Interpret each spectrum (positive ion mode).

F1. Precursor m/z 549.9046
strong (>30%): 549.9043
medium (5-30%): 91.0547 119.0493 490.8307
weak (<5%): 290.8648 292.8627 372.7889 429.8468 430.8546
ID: Neutral losses: C3H9N to 490.8307. Fragments with one fitting formula: 91.0547 C7H7+. It comes off at 9.4 min.

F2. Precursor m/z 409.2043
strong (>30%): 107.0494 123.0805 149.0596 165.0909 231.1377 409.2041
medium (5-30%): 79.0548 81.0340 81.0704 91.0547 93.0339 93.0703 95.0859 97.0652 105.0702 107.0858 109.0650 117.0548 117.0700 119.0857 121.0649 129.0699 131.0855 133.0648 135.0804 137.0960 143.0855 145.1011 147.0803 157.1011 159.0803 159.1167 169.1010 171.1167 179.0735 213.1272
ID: Fragments with one fitting formula: 171.1167 C13H15+, 169.1010 C13H13+, 159.1167 C12H15+, 157.1011 C12H13+, 145.1011 C11H13+, 143.0855 C11H11+, 137.0960 C9H13O+, 135.0804 C9H11O+, 131.0855 C10H11+, 129.0699 C10H9+, 123.0805 C8H11O+, 121.0649 C8H9O+, 119.0857 C9H11+, 117.0700 C9H9+, 117.0548 C5H9O3+, 109.0650 C7H9O+, 107.0858 C8H11+, 107.0494 C7H7O+, 105.0702 C8H9+, 97.0652 C6H9O+, 95.0859 C7H11+, 93.0703 C7H9+, 93.0339 C6H5O+, 91.0547 C7H7+. Ranked ion formulas (unconfirmed): C22H33O5S+ (96% of fragment height). It comes off at 9.5 min.

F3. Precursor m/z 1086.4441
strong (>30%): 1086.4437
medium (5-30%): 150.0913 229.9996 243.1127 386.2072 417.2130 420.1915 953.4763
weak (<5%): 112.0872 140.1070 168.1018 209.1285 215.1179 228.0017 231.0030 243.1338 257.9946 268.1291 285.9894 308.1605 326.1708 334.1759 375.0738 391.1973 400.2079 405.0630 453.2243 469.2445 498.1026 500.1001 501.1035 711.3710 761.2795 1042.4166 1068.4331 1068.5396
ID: Fragments with one fitting formula: 150.0913 C9H12NO+, 140.1070 C8H14NO+, 112.0872 C5H10N3+. It comes off at 9.5 min.

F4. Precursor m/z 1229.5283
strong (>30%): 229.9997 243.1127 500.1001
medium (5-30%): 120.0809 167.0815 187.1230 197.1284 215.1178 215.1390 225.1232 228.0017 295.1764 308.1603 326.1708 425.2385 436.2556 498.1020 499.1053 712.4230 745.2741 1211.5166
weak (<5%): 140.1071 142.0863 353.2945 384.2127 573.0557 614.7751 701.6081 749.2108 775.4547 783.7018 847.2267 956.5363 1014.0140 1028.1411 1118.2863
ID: Neutral losses: H2O to 1211.5166. Fragments with one fitting formula: 167.0815 C8H11N2O2+, 120.0809 C8H10N+. It comes off at 9.9 min.

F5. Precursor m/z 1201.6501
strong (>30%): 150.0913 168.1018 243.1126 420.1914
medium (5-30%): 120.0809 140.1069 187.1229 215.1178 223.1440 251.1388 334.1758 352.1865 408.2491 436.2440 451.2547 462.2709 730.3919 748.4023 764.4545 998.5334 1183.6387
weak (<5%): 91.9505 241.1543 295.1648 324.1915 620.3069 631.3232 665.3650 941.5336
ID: Best ion formula, uncertain: C61H89N10O15+. Confidence 0.52. It comes off at 10.1 min.
Assigned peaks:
- 1183.6387: C61H87N10O14+ loss of H2O
- 436.2440: C22H34N3O6+
- 420.1914: C24H26N3O4+
- 408.2491: C21H34N3O5+
- 352.1865: C17H26N3O5+
- 334.1758: C17H24N3O4+
- 251.1388: C13H19N2O3+
- 243.1126: C14H15N2O2+
- 223.1440: C12H19N2O2+
- 215.1178: C13H15N2O+
- 187.1229: C12H15N2+
- 168.1018: C9H14NO2+
- 150.0913: C9H12NO+
- 140.1069: C8H14NO+
- 120.0809: C8H10N+

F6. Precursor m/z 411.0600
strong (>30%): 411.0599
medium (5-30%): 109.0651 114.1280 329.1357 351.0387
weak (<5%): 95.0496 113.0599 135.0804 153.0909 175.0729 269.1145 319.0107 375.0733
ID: Neutral losses: C2H4O2 to 351.0387. Fragments with one fitting formula: 135.0804 C9H11O+, 114.1280 C7H16N+, 113.0599 C6H9O2+, 109.0651 C7H9O+. It comes off at 10.4 min.

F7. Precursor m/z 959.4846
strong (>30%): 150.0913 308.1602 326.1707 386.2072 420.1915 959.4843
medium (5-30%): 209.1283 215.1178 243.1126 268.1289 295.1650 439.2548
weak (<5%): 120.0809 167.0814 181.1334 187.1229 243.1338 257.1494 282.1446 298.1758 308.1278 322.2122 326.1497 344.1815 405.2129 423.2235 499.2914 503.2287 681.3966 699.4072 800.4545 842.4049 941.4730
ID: Fragments with one fitting formula: 150.0913 C9H12NO+, 120.0809 C8H10N+. It comes off at 10.4 min.

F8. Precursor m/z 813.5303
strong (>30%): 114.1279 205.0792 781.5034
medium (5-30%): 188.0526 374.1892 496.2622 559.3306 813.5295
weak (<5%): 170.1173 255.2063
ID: Neutral losses: CH4O to 781.5034. Fragments with one fitting formula: 114.1279 C7H16N+. It comes off at 10.7 min.

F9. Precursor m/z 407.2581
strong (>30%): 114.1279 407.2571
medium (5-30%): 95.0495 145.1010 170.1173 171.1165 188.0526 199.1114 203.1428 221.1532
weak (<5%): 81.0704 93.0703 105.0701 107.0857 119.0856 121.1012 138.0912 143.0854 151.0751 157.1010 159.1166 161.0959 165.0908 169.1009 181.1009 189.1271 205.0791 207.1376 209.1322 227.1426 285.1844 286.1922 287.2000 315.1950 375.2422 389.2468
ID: Fragments with one fitting formula: 171.1165 C13H15+, 170.1173 C9H16NO2+, 169.1009 C13H13+, 161.0959 C11H13O+, 159.1166 C12H15+, 157.1010 C12H13+, 145.1010 C11H13+, 143.0854 C11H11+, 138.0912 C8H12NO+, 121.1012 C9H13+, 119.0856 C9H11+, 114.1279 C7H16N+, 107.0857 C8H11+, 105.0701 C8H9+, 95.0495 C6H7O+, 93.0703 C7H9+, 81.0704 C6H9+. It comes off at 10.9 min.

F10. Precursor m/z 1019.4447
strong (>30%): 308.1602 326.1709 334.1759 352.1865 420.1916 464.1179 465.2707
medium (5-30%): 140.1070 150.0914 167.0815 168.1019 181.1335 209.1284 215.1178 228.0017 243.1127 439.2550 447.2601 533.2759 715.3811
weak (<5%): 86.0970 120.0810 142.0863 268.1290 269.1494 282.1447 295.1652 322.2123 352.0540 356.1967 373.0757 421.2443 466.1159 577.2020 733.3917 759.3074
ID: Fragments with one fitting formula: 167.0815 C8H11N2O2+, 150.0914 C9H12NO+, 140.1070 C8H14NO+. It comes off at 11.1 min.

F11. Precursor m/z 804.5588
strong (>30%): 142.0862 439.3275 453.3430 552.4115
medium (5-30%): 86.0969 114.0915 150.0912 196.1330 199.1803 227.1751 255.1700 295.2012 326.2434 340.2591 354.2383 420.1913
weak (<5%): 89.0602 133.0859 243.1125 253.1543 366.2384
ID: Fragments with one fitting formula: 150.0912 C9H12NO+, 142.0862 C7H12NO2+, 114.0915 C6H12NO+, 86.0969 C5H12N+. It comes off at 11.1 min.

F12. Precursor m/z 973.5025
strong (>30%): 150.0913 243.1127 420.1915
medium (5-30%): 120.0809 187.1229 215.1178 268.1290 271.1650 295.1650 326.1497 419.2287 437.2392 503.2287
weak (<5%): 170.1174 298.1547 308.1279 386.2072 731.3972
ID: Fragments with one fitting formula: 150.0913 C9H12NO+, 120.0809 C8H10N+. It comes off at 11.3 min.

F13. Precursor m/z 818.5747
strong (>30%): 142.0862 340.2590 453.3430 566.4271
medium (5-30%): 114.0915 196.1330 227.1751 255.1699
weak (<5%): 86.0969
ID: Fragments with one fitting formula: 142.0862 C7H12NO2+, 114.0915 C6H12NO+. It comes off at 11.4 min.

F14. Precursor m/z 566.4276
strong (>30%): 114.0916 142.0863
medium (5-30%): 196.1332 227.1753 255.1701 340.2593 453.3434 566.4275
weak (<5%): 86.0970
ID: Fragments with one fitting formula: 142.0863 C7H12NO2+, 114.0916 C6H12NO+. It comes off at 11.6 min.

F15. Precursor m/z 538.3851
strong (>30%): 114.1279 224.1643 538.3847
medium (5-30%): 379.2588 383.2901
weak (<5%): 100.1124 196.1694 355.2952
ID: Best ion formula, uncertain: C29H52N3O6+. Confidence 0.58. It comes off at 12.2 min.
Assigned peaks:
- 538.3847: precursor
- 383.2901: C21H39N2O4+ loss of C8H13NO2
- 379.2588: C21H35N2O4+ loss of C8H17NO2
- 224.1643: C13H22NO2+
- 114.1279: C7H16N+

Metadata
Source: Cyanobacteria
Acquired on: Q Exactive
Preparation in this study: Crude extract, SPE fractions and purified compound analysed by UHR-MS/MS on a Q Exactive at 140k resolution.
Method: Q Exactive, 140k resolution
Data set: MS/MS screening of Rivulariapeptolide Extracts
Keywords: Natural Products, Rivulariapeptolide, MS/MS
